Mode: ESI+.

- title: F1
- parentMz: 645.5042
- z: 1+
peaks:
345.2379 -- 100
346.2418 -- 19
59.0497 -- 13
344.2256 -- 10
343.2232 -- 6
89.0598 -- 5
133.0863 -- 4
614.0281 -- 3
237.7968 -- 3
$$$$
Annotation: Small ions: 59.0497 C3H7O+. Formula candidates: C35H69N2O8+ 0.09. Retention time: 6.1 min.

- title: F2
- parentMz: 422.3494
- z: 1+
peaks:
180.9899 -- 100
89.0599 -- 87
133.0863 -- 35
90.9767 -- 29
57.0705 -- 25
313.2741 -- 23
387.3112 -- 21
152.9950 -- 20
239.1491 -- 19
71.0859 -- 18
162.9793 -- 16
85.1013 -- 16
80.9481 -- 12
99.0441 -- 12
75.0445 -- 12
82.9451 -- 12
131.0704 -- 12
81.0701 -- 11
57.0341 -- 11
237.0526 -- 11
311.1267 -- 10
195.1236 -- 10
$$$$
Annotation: Small ions: 133.0863 C6H13O3+, 131.0704 C6H11O3+, 99.0441 C5H7O2+, 89.0599 C4H9O2+, 85.1013 C6H13+, 81.0701 C6H9+, 75.0445 C3H7O2+, 71.0859 C5H11+, 57.0705 C4H9+, 57.0341 C3H5O+. Retention time: 6.3 min.

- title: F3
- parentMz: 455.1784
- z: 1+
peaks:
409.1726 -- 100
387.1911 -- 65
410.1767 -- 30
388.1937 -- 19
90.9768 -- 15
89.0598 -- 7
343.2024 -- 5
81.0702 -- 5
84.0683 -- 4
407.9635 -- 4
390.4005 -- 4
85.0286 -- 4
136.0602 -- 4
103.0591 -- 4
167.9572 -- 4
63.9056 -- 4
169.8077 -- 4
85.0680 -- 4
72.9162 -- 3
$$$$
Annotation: Losses from the precursor: CH2O2 to 409.1726. Small ions: 89.0598 C4H9O2+. Retention time: 6.7 min.

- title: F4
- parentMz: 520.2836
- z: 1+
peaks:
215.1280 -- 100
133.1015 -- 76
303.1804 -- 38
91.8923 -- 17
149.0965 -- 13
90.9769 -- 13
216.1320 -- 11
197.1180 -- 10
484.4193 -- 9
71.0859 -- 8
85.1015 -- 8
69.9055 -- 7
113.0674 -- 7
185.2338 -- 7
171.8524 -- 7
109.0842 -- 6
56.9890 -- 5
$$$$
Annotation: Small ions: 149.0965 C10H13O+, 133.1015 C10H13+, 85.1015 C6H13+, 71.0859 C5H11+. Formula candidates: C23H48NNaO6PS+ 0.11. Retention time: 6.9 min.

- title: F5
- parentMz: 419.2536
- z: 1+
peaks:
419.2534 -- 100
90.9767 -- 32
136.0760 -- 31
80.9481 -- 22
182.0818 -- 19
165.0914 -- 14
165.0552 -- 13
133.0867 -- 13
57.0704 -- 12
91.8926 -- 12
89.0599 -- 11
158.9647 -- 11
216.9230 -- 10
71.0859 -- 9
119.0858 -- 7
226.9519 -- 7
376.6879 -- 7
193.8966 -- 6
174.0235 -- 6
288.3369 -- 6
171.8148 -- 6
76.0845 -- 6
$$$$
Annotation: Small ions: 165.0914 C10H13O2+, 136.0760 C8H10NO+, 133.0867 C6H13O3+, 119.0858 C9H11+, 89.0599 C4H9O2+, 71.0859 C5H11+, 57.0704 C4H9+. Retention time: 6.2 min.

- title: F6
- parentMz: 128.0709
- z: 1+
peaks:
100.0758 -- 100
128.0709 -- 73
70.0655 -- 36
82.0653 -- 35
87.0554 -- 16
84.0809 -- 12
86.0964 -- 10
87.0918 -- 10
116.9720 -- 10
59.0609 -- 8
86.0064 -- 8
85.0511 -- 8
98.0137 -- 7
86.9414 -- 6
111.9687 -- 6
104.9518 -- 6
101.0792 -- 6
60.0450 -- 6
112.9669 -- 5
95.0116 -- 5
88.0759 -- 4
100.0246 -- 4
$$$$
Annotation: C6H10NO2+; most likely C6H9NO2 as [M+H]+. No structure assigned. Retention time: 8.3 min.
Peak formulas, by exact mass: 128.0709 precursor | 100.0758 C5H10NO+ loss of CO | 84.0809 C5H10N+ loss of CO2 | 82.0653 C5H8N+ loss of CH2O2 | 70.0655 C4H8N+ loss of C2H2O2 | 60.0450 C2H6NO+ loss of C4H4O

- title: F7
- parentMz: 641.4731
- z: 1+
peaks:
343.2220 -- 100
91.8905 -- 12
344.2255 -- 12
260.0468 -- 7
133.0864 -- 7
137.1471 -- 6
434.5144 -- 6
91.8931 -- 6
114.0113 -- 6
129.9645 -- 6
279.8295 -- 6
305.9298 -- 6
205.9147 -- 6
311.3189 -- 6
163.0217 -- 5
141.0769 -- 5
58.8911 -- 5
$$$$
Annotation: Small ions: 141.0769 C5H9N4O+, 133.0864 C6H13O3+. Retention time: 6.1 min.

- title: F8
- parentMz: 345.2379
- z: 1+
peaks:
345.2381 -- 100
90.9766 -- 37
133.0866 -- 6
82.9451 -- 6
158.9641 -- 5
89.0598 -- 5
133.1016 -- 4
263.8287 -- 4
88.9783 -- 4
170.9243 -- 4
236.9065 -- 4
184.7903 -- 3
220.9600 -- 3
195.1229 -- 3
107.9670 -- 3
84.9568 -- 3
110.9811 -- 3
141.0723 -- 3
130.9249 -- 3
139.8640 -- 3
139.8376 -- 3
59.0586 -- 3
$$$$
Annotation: Small ions: 133.1016 C10H13+, 133.0866 C6H13O3+, 89.0598 C4H9O2+. Retention time: 7.0 min.

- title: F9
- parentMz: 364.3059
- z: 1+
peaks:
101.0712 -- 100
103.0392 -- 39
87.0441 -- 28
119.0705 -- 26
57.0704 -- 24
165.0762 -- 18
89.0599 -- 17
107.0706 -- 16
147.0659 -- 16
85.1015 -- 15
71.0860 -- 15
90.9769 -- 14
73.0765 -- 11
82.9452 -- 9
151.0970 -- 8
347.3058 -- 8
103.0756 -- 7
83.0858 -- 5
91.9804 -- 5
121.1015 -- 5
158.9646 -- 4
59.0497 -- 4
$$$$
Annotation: C19H42NO5+; most likely C19H38O5 as [M+NH4]+. No structure assigned. Retention time: 6.2 min.
Chance of each structure for C19H38O5 [M+NH4]+: 2-[2-(2-tridecoxyethoxy)ethoxy]acetic acid, CCCCCCCCCCCCCOCCOCCOCC(=O)O 0.36 | none of these 0.64
Peak formulas, by exact mass: 165.0762 C6H13O5+ | 151.0970 C6H15O4+ | 147.0659 C6H11O4+ | 121.1015 C9H13+ | 119.0705 C5H11O3+ | 107.0706 C4H11O3+ | 103.0392 C4H7O3+ | 87.0441 C4H7O2+ | 85.1015 C6H13+ | 83.0858 C6H11+ | 71.0860 C5H11+ | 59.0497 C3H7O+ | 57.0704 C4H9+

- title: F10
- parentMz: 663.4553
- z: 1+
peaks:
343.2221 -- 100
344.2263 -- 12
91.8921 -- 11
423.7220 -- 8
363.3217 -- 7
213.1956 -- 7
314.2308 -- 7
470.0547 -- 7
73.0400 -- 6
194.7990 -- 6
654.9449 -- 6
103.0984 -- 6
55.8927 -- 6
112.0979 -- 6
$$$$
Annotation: Small ions: 103.0984 C3H11N4+, 73.0400 C2H5N2O+. Retention time: 6.1 min.

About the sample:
Organism or sample type: Homo sapiens
MS platform: Q Exactive
Study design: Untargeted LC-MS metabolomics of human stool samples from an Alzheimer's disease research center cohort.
Material: stool
Dataset: U19 Stanford ADRC Samples
